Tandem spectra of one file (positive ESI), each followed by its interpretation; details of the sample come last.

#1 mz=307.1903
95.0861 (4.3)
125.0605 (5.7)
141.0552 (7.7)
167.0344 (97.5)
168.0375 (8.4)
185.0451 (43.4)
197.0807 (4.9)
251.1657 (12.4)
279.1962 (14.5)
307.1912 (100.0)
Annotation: Assigned ions: 279.1962 C17H27O3+, 167.0344 C8H7O4+. Ion C18H27O4+, likely [M+H]+ of C18H26O4; structure open. Confidence 0.79. RT 12.5 min.
Possible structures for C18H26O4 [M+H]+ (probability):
- 1-(2-hydroxy-5-propanoylfuran-3-yl)-2-methyldec-2-en-1-one, CCCCCCCC=C(C)C(=O)c1cc(C(=O)CC)oc1O 0.19
- Iso-malleicyprol, CCCCCCCC=C(C)C(=O)c1cc(C2(O)CC2)oc1O 0.17
- not listed 0.64

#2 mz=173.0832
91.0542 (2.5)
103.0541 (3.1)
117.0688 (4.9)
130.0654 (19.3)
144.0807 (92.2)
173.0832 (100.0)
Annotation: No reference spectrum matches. Formula: undetermined. Small ions: 144.0807 C10H10N+, 130.0654 C9H8N+. RT 11.0 min.

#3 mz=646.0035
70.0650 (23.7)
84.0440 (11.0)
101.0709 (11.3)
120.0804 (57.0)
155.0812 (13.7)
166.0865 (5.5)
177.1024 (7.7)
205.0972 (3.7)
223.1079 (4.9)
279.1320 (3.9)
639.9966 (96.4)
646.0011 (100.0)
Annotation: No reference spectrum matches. Formula: undetermined. Small ions: 155.0812 C7H11N2O2+, 120.0804 C8H10N+, 70.0650 C4H8N+. RT 6.8 min.

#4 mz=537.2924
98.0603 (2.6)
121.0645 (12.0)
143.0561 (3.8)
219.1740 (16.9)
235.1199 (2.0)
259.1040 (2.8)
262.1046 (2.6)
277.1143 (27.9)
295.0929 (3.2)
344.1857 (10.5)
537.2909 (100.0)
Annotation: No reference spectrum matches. Formula: undetermined. Small ions: 121.0645 C8H9O+, 98.0603 C5H8NO+. RT 8.5 min.

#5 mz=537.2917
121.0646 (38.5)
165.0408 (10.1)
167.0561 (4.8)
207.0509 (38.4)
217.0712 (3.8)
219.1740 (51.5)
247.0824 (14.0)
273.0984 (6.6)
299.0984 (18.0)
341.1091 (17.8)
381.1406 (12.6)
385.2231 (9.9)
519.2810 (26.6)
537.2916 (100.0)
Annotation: Fragments: 219.1740 C15H23O+, 121.0646 C8H9O+. Ion C26H41N4O8+, likely [M+H]+ of C26H40N4O8; structure open. Confidence 0.71. RT 9.0 min.

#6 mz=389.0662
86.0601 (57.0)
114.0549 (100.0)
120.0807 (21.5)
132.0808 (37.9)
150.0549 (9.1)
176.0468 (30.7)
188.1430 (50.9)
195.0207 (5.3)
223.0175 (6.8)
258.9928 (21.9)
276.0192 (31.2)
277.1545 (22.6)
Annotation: Peaks explained: 114.0549 C5H8NO2+, 86.0601 C4H8NO+. Ion C16H19Cl2N2O5+, likely [M+H]+ of C16H18Cl2N2O5; structure open. Confidence 0.77. RT 7.1 min.

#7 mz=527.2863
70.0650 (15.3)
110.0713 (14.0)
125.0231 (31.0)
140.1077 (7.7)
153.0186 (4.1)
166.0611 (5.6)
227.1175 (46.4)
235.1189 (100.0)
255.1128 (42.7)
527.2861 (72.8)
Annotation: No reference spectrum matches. Formula: undetermined. Small ions: 125.0231 C6H5O3+, 110.0713 C5H8N3+, 70.0650 C4H8N+. RT 7.1 min.

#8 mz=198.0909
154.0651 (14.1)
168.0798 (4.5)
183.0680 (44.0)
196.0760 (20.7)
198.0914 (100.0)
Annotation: Ion C13H12NO+, likely [M+H]+ of C13H11NO; structure open. Confidence 0.85. RT 10.9 min.
Possible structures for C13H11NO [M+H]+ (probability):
- 2,10-dihydro-1H-acridin-9-one, O=c1c2c([nH]c3ccccc13)C=CCC2 0.09
- 3-methyl-9H-carbazol-2-ol, Cc1cc2c(cc1O)[nH]c1ccccc12 0.03
- not listed 0.88

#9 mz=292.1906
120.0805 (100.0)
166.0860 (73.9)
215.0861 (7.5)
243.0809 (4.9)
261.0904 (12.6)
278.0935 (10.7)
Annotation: Assigned ions: 166.0860 C9H12NO2+, 120.0805 C8H10N+. [M+H]+ of C17H25NO3; best candidate, uncertain: Phe-C8:0, CCCCCCCC(=O)NC(Cc1ccccc1)C(=O)O. Class: Carboxylic acids and derivatives. Confidence 0.67. RT 9.7 min.
Possible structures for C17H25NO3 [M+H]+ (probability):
- Phe-C8:0, CCCCCCCC(=O)NC(Cc1ccccc1)C(=O)O 0.67
- not listed 0.33

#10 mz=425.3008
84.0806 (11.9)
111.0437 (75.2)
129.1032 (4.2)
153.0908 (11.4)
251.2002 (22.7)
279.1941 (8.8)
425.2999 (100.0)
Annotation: Peaks explained: 251.2002 C16H27O2+, 111.0437 C6H7O2+. Ion formula probably C23H41N2O5+. Confidence 0.66. RT 8.8 min.

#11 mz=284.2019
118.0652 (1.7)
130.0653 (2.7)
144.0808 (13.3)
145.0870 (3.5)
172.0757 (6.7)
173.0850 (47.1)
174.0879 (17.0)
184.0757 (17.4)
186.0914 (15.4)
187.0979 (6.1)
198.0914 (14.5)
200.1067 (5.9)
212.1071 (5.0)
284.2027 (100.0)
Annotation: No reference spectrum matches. Formula: undetermined. Small ions: 144.0808 C10H10N+, 130.0653 C9H8N+. RT 11.0 min.

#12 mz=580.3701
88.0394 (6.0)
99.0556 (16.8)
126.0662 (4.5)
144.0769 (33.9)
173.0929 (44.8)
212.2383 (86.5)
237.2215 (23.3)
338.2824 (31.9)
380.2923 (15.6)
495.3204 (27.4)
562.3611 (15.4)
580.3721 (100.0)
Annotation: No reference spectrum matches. Formula: undetermined. Neutral losses: H2O to 562.3611. Small ions: 144.0769 C5H10N3O2+, 99.0556 C4H7N2O+, 88.0394 C3H6NO2+. RT 11.7 min.

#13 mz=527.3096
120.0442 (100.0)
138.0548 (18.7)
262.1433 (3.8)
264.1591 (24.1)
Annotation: Fragments: 264.1591 C15H22NO3+, 120.0442 C7H6NO+. Ion formula probably C30H43N2O6+. Confidence 0.81. RT 10.9 min.
Possible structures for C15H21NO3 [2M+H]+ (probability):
- N-octanoylanthranilic acid, CCCCCCCC(=O)Nc1ccccc1C(=O)O 0.26
- octanoyl 2-aminobenzoate, CCCCCCCC(=O)OC(=O)c1ccccc1N 0.05
- not listed 0.69

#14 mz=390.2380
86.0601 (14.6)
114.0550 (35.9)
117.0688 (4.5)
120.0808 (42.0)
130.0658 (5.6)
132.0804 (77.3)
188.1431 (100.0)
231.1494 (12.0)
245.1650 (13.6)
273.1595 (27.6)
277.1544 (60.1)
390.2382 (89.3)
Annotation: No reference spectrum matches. Candidate ion formulas, none certain: C21H32N3O4+ (score 0.86, explains 93%). If right, neutral C21H31N3O4, [M+H]+. Under C21H32N3O4+: fragment formulas: 277.1544 C15H21N2O3+, 188.1431 C13H18N+, 132.0804 C9H10N+. RT 7.1 min.

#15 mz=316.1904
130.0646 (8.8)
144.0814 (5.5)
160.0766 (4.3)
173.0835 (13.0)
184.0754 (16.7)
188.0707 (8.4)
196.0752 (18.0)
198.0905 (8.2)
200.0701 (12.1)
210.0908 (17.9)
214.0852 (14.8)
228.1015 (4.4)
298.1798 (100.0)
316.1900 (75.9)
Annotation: Main product ions: 298.1798 C19H24NO2+, 200.0701 C12H10NO2+, 184.0754 C12H10NO+, 130.0646 C9H8N+. Ion C19H26NO3+, likely [M+H]+ of C19H25NO3; structure open. Confidence 0.84. RT 9.9 min.

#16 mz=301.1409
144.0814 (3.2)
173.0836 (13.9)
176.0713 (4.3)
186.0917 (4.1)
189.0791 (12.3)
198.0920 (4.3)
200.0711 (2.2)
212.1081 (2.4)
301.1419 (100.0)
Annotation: Likely calcium adduct ion: CaC10H26N2O4Na+. Confidence 0.57. RT 12.5 min.

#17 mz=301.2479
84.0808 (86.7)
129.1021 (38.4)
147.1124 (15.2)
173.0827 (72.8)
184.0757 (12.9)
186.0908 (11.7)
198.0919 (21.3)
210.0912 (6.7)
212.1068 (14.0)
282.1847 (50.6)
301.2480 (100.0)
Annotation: Likely Lys-C10:0, CCCCCCCCCC(=O)NC(CCCCN)C(=O)O or a close isomer (C16H32N2O3, [M+H]+). RT 7.3 min.

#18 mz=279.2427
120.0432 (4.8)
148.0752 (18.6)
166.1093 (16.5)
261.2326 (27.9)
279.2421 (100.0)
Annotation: Ion formula probably C17H31N2O+. A better scan would help confirm this. Confidence 0.72. RT 8.5 min.

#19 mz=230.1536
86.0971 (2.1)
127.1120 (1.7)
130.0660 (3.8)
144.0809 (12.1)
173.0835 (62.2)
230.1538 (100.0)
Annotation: Fragments: 144.0809 C10H10N+, 130.0660 C9H8N+. Ion C15H20NO+, likely [M+H]+ of C15H19NO; structure open. Class: Quinolines and derivatives. Confidence 0.76. RT 7.7 min.
Possible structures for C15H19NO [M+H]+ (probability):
- 2,2-dimethyl-1-(2-methylquinolin-4-yl)propan-1-ol, Cc1cc(C(O)C(C)(C)C)c2ccccc2n1 0.09
- 3-Methyl-2-pentyl-1H-quinolin-4-one, CCCCCc1[nH]c2ccccc2c(=O)c1C 0.06
- 2-methyl-3-pentyl-1H-quinolin-4-one, CCCCCc1c(C)[nH]c2ccccc2c1=O 0.03
- not listed 0.82

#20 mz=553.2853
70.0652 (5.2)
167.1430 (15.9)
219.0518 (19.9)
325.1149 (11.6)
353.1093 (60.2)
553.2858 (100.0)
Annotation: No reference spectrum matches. Formula: undetermined. Small ions: 167.1430 C11H19O+, 70.0652 C4H8N+. RT 7.9 min.

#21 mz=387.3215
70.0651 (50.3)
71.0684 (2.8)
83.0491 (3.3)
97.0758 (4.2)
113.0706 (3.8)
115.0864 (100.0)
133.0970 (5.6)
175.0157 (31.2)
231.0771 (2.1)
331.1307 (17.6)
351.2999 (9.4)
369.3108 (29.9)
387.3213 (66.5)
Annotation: Fragments: 369.3108 C21H41N2O3+, 351.2999 C21H39N2O2+, 115.0864 C5H11N2O+, 70.0651 C4H8N+. [M+H]+ of C21H42N2O4; a weak lead is 3-hydroxyhexadecanoyl ornithine, CCCCCCCCCCCCCC(O)CC(=O)NC(CCCN)C(=O)O or something close to it. Class: Carboxylic acids and derivatives. Confidence 0.54. RT 10.0 min.
Possible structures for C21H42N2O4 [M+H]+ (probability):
- 3-hydroxyhexadecanoyl ornithine, CCCCCCCCCCCCCC(O)CC(=O)NC(CCCN)C(=O)O 0.54
- not listed 0.46

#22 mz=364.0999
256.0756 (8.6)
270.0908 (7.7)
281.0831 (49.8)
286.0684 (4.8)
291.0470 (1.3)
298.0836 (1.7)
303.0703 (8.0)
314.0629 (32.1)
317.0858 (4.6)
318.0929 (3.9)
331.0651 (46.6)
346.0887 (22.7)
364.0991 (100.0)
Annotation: Assigned ions: 346.0887 C21H16NO2S+, 314.0629 C20H12NOS+. Ion C21H18NO3S+, likely [M+H]+ of C21H17NO3S; structure open. Confidence 0.76. RT 9.6 min.

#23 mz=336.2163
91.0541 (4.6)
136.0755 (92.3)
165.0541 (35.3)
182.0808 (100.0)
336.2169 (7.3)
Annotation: Peaks explained: 182.0808 C9H12NO3+, 165.0541 C9H9O3+, 136.0755 C8H10NO+, 91.0541 C7H7+. Likely C10:0 N-Acyl Tyrosine, CCCCCCCCCC(=O)NC(Cc1ccc(O)cc1)C(=O)O (C19H29NO4, [M+H]+). Class: Carboxylic acids and derivatives. Confidence 0.75. RT 9.7 min.
Possible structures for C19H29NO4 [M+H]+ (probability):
- C10:0 N-Acyl Tyrosine, CCCCCCCCCC(=O)NC(Cc1ccc(O)cc1)C(=O)O 0.75
- not listed 0.25

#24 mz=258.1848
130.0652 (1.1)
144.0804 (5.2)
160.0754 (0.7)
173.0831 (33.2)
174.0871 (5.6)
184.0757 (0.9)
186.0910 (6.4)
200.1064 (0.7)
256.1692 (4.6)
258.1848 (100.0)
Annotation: Fragments: 186.0910 C12H12NO+, 144.0804 C10H10N+. Likely HMHQ, CCCCCCCc1[nH]c2ccccc2c(=O)c1C (C17H23NO, [M+H]+). Class: Quinolines and derivatives. Confidence 0.83. RT 9.7 min.
Possible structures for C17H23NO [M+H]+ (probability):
- HMHQ, CCCCCCCc1[nH]c2ccccc2c(=O)c1C 0.83
- not listed 0.17

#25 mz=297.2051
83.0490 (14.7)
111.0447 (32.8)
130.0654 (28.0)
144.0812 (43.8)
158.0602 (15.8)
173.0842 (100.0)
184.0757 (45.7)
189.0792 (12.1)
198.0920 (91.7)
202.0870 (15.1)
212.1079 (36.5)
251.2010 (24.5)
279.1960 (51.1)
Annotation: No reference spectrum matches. Formula: undetermined. Neutral losses: H2O to 279.1960, CH2O2 to 251.2010. Small ions: 144.0812 C10H10N+, 130.0654 C9H8N+, 83.0490 C5H7O+. RT 11.4 min.

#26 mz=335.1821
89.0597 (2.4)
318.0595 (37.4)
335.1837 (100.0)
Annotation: Ion formula probably C17H28NaO5+. This ion alone may not settle the call. RT 11.6 min.

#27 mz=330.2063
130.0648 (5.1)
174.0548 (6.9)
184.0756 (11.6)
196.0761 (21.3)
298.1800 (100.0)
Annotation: Ion formula probably C20H28NO3+. A better scan would help confirm this. Confidence 0.69. RT 10.8 min.

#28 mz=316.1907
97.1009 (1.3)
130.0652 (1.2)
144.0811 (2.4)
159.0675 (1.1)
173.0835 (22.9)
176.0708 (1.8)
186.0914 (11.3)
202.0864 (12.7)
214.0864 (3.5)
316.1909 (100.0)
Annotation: Peaks explained: 214.0864 C13H12NO2+, 202.0864 C12H12NO2+, 186.0914 C12H12NO+, 176.0708 C10H10NO2+, 144.0811 C10H10N+, 97.1009 C7H13+. Ion C19H26NO3+, likely [M+H]+ of C19H25NO3; structure open. Class: Quinolines and derivatives. Confidence 0.85. RT 9.4 min.

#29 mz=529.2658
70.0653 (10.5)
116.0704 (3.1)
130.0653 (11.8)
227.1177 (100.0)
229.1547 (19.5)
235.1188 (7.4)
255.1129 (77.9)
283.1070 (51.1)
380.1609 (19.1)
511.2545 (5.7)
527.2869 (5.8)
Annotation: Ion formula probably C27H37N4O7+. This ion alone may not settle the call. Confidence 0.55. RT 7.2 min.

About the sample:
Species: Burkholderia thailandensis
MS platform: impact II
Study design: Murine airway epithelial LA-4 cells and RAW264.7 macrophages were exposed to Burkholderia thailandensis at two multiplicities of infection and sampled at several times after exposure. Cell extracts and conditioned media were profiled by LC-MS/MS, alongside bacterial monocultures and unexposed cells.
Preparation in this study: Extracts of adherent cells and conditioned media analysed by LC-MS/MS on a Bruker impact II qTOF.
Sample metadata: strain: E264; material: bacterial culture extract
Dataset: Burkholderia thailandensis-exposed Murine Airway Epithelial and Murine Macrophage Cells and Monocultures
